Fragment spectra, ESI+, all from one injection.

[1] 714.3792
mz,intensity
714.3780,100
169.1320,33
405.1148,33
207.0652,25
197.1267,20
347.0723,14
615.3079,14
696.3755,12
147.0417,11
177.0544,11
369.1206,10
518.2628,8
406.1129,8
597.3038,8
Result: Likely formula C35H51N7O9 ([M+H]+, ion C35H52N7O9+). Likely class: Carboxylic acids and derivatives. A better scan would help confirm this. Confidence 0.89. Eluted at 3.6 min.
Possible structures for C35H51N7O9 [M+H]+ (probability): CC(C)C1NC(=O)C2CCCN2C(=O)C(C(C)C)NC(=O)C2CCCN2C(=O)C(C(C)O)NC(=O)CNC(=O)C(Cc2ccc(O)cc2)NC1=O (in silico) 0.17 | something else 0.83
Peak assignments: 169.1320 C9H17N2O+ | 177.0544 C10H9O3+ | 197.1267 C10H17N2O2+ | 369.1206 C23H17N2O3+ | 518.2628 C30H36N3O5+ | 615.3079 C30H43N6O8+ loss of C5H9NO | 714.3780 C35H52N7O9+ (precursor)

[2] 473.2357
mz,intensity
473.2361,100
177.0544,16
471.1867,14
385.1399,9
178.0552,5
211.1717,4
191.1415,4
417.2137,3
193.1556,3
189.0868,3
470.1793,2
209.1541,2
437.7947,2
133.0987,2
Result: No confident formula. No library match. Eluted at 3.3 min.

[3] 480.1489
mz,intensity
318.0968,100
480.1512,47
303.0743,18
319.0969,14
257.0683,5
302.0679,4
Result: Likely formula C22H25NO11 ([M+H]+, ion C22H26NO11+). Likely class: Quinolines and derivatives. Confidence 0.81. Eluted at 3.6 min.
Peak assignments: 302.0679 C8H16NO11+ | 318.0968 C16H16NO6+ | 319.0969 C13H19O9+ | 480.1512 C22H26NO11+ (precursor)

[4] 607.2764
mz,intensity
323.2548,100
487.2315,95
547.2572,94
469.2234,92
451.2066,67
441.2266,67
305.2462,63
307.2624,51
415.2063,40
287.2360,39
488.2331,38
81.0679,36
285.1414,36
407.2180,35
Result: Tentative composition C31H43O12+. A better scan would help confirm this. Confidence 0.79. Eluted at 3.7 min.
Peak assignments: 81.0679 C6H9+ | 287.2360 C20H31O+ | 305.2462 C20H33O2+ | 307.2624 C20H35O2+ | 323.2548 C20H35O3+ | 407.2180 C26H31O4+ | 415.2063 C24H31O6+ | 469.2234 C20H37O12+ | 487.2315 C27H35O8+

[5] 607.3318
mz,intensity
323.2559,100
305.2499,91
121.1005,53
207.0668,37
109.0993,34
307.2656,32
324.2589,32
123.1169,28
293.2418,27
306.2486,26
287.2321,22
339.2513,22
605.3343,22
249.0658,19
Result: Small ions: 123.1169 C9H15+, 121.1005 C9H13+. No confident formula. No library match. Eluted at 3.7 min.

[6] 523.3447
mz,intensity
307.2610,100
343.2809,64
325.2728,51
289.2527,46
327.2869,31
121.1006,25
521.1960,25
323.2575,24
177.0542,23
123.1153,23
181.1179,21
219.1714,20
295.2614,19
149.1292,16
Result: Losses from the precursor: C6H12O6 to 343.2809. Small ions: 121.1006 C9H13+. No confident formula. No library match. Eluted at 3.4 min.

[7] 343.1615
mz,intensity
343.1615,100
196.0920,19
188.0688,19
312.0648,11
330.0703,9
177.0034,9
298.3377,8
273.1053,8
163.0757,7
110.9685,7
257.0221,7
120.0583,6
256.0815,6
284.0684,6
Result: Tentative composition C17H24N2NaO4+. This ion alone may not settle the call. Eluted at 3.4 min.

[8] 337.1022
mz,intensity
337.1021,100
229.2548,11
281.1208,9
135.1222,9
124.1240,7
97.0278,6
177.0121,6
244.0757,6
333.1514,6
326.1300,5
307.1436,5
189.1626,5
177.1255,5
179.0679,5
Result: Tentative composition C18H18NaO5+. This ion alone may not settle the call. Eluted at 3.7 min.

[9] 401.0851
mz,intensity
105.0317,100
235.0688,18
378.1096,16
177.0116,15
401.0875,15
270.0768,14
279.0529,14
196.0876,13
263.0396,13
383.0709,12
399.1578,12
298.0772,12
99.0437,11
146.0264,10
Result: Losses from the precursor: H2O to 383.0709. Tentative formulas, best first: C18H17ClF3N2O3+ 0.47; C17H17F3N2O4P+ 0.45. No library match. Eluted at 3.6 min.

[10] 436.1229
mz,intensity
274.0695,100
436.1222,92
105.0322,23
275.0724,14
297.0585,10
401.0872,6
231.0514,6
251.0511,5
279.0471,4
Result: Ion formula C20H22NO10+; adduct and structure open. Likely class: Organooxygen compounds. A better scan would help confirm this. Confidence 0.96. Eluted at 3.5 min.
Peak assignments: 105.0322 C7H5O+ | 251.0511 C12H11O6+ | 274.0695 C14H12NO5+ | 279.0471 C13H11O7+ | 297.0585 C13H13O8+ | 436.1222 C20H22NO10+ (precursor)

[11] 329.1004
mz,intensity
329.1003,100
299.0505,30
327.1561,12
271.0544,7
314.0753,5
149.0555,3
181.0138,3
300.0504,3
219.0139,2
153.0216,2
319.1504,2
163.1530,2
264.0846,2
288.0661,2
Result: Likely formula C18H16O6 ([M+H]+, ion C18H17O6+). Likely class: Flavonoids. Confidence 0.83. Eluted at 3.8 min.
Peak assignments: 299.0505 C16H11O6+ loss of C2H6 | 329.1003 C18H17O6+ (precursor)

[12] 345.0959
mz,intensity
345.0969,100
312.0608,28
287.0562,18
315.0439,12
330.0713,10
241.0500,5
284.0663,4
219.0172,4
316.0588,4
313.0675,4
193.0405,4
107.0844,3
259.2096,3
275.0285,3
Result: Likely formula C18H16O7 ([M+H]+, ion C18H17O7+). Eluted at 3.5 min.

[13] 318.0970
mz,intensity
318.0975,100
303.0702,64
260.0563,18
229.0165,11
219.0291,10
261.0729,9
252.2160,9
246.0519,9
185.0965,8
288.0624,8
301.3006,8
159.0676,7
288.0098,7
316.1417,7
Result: Tentative composition C16H16NO6+. A better scan would help confirm this. Confidence 0.79. Eluted at 3.7 min.
Peak assignments: 261.0729 C14H13O5+ loss of C2H3NO | 318.0975 C16H16NO6+ (precursor)

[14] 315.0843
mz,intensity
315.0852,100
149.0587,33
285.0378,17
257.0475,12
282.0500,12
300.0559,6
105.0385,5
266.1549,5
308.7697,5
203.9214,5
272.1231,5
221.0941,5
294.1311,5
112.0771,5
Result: Tentative composition C17H15O6+. Eluted at 3.4 min.

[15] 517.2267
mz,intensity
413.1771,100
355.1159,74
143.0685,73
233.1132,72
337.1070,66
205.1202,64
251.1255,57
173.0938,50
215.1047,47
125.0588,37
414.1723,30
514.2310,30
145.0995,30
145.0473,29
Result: Tentative composition C24H37O12+. Confidence 0.58. Eluted at 3.5 min.
Peak assignments: 125.0588 C7H9O2+ | 143.0685 C7H11O3+ | 145.0473 C6H9O4+ | 145.0995 C11H13+ | 173.0938 C12H13O+ | 205.1202 C13H17O2+ | 215.1047 C14H15O2+ | 233.1132 C14H17O3+ | 251.1255 C14H19O4+ | 337.1070 C13H21O10+ | 413.1771 C20H29O9+

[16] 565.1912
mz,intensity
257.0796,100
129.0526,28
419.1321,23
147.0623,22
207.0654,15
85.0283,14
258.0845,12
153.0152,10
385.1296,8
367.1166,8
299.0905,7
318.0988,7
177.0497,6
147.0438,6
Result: Tentatively CC1OC(OCC2OC(Oc3cc(O)c4c(c3)OC(c3ccccc3)CC4=O)C(O)C(O)C2O)C(O)C(O)C1O or a related isomer (C27H32O13, [M+H]+). Confidence 0.51. Eluted at 3.4 min.
Possible structures for C27H32O13 [M+H]+ (probability): Pinocembrin 7-rhamnosylglucoside, CC1OC(OC2C(Oc3cc(O)c4c(c3)OC(c3ccccc3)CC4=O)OC(CO)C(O)C2O)C(O)C(O)C1O 0.30 | CC1OC(OCC2OC(Oc3cc(O)c4c(c3)OC(c3ccccc3)CC4=O)C(O)C(O)C2O)C(O)C(O)C1O 0.27 | CC1OC(OC2C(O)C(CO)OC(Oc3cc(O)c4c(c3)OC(c3ccccc3)CC4=O)C2O)C(O)C(O)C1O 0.03 | something else 0.40
Peak assignments: 85.0283 C4H5O2+ | 129.0526 C6H9O3+ | 147.0438 C9H7O2+ | 257.0796 C15H13O4+ | 299.0905 C17H15O5+ | 367.1166 C21H19O6+ | 385.1296 C14H25O12+ | 419.1321 C21H23O9+

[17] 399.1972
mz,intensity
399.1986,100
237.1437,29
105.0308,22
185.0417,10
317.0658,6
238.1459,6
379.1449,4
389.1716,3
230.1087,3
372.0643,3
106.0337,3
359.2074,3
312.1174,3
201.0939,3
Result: Tentative composition C18H32NaO8+. Confidence 0.84. Eluted at 3.5 min.
Peak assignments: 105.0308 C5H6NaO+ | 237.1437 C12H22NaO3+ | 399.1986 C18H32NaO8+ (precursor)

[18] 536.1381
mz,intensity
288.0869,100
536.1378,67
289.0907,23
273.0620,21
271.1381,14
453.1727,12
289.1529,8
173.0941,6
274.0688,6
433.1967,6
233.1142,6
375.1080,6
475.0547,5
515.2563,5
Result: Ion formula C24H26NO13+; adduct and structure open. A better scan would help confirm this. Eluted at 3.8 min.

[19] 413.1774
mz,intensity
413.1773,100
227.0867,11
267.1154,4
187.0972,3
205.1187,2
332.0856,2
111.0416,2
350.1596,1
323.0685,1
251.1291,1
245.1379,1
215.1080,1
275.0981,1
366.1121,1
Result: Ion formula C18H30NaO9+; adduct and structure open. A better scan would help confirm this. Eluted at 3.8 min.

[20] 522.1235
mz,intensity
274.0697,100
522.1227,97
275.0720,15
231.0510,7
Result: Tentative formulas, best first: C23H24NO13+ 0.44. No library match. Eluted at 3.7 min.

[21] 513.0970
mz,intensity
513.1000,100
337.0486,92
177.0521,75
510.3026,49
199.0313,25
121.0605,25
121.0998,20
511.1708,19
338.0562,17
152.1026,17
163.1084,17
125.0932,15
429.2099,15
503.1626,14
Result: Tentative composition C23H22NaO12+. Eluted at 3.4 min.

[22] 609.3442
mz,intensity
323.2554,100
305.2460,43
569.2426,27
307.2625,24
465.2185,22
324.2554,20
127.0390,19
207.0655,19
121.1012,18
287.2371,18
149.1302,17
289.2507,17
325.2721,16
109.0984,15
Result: Likely formula C29H52O13 ([M+H]+, ion C29H53O13+). This ion alone may not settle the call. Confidence 0.72. Eluted at 3.7 min.
Peak assignments: 121.1012 C9H13+ | 127.0390 C6H7O3+ | 149.1302 C11H17+ | 287.2371 C20H31O+ | 289.2507 C20H33O+ | 305.2460 C20H33O2+ | 307.2625 C20H35O2+ | 323.2554 C20H35O3+ | 325.2721 C20H37O3+

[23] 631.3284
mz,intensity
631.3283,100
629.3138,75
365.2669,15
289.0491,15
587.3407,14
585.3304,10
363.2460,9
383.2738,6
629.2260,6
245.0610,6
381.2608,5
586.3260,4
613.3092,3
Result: Likely formula C29H52O13 ([M+Na]+, ion C29H52NaO13+). Eluted at 3.6 min.

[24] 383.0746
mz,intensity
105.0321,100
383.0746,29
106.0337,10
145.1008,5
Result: Small ions: 145.1008 C11H13+. Tentative formulas, best first: C18H15ClF3N2O2+ 0.40; C17H15F3N2O3P+ 0.20. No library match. Eluted at 3.7 min.

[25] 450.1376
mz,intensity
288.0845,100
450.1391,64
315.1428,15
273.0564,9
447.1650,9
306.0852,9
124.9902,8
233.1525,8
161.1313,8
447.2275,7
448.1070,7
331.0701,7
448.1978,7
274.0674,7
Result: Likely formula C21H23NO10 ([M+H]+, ion C21H24NO10+). A better scan would help confirm this. Confidence 0.78. Eluted at 3.4 min.
Peak assignments: 161.1313 C12H17+ | 233.1525 C15H21O2+ | 273.0564 C11H13O8+ | 274.0674 C14H12NO5+ | 288.0845 C15H14NO5+ | 450.1391 C21H24NO10+ (precursor)

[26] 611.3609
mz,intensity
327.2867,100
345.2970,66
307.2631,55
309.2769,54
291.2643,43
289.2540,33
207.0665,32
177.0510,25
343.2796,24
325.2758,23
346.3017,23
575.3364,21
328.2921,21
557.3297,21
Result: Losses from the precursor: 2 H2O to 575.3364, 3 H2O to 557.3297. No confident formula. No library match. Eluted at 3.4 min.

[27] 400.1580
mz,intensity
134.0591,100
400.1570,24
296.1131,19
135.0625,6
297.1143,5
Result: Tentative composition C18H26NO9+. Confidence 0.58. Eluted at 3.7 min.
Possible structures for C18H25NO9 [M+H]+ (probability): CNc1ccccc1C(=O)OCC1OC(OC(C)(C)C(=O)O)C(O)C(O)C1O (in silico) 0.11 | something else 0.89
Peak assignments: 134.0591 C8H8NO+ | 400.1570 C18H26NO9+ (precursor)

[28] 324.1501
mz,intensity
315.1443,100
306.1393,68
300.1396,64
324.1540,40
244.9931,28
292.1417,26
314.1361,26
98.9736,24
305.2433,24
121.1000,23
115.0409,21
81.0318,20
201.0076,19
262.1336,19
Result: Losses from the precursor: H2O to 306.1393. Small ions: 121.1000 C9H13+. No confident formula. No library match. Eluted at 3.6 min.

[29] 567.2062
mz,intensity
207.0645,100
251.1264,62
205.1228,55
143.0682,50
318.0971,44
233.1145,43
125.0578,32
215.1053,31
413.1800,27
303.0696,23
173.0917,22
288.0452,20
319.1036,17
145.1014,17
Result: No confident formula. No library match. Eluted at 3.7 min.

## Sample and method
Species: Citrus sinensis
Instrument: maXis 4G
Preparation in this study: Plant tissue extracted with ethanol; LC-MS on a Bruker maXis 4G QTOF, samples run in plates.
Material: Roots
Strain: Parson Brown
Hlb disease rating: 2.5
Health: Survivor
Genotype: rootstock: Sour Orange
Title: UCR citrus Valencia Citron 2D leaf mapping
